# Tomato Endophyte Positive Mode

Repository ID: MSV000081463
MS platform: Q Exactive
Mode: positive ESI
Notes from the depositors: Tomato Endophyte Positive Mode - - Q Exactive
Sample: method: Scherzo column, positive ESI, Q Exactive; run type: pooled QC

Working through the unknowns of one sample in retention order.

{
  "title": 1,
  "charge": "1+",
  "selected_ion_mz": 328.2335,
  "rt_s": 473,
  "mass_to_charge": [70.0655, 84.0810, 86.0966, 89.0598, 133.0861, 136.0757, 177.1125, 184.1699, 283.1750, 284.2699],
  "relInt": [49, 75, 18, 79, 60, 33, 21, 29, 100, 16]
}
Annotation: Tentative composition C14H34NO7+. Class: Organooxygen compounds. This scan alone may not settle the call.
Fragment ions: 89.0598 = C4H9O2+; 133.0861 = C6H13O3+; 177.1125 = C8H17O4+; 184.1699 = C11H22NO+; 283.1750 = C12H27O7+ (loss of C2H7N)

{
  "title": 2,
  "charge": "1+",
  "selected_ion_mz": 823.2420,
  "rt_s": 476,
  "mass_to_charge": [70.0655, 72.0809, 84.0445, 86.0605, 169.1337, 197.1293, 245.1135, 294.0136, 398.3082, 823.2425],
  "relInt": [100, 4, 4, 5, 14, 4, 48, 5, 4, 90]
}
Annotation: Small ions: 86.0605 C4H8NO+, 70.0655 C4H8N+.

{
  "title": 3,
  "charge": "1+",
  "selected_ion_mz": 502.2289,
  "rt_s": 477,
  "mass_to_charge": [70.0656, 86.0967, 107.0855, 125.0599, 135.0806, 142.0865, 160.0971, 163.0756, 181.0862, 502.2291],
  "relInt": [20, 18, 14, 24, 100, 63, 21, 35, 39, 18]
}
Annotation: Tentative composition C23H36NO11+.
Fragment ions: 70.0656 = C4H8N+; 86.0967 = C5H12N+; 107.0855 = C8H11+; 125.0599 = C7H9O2+; 135.0806 = C9H11O+; 142.0865 = C7H12NO2+; 160.0971 = C7H14NO3+; 163.0756 = C10H11O2+; 181.0862 = C10H13O3+; 502.2291 = C23H36NO11+ precursor
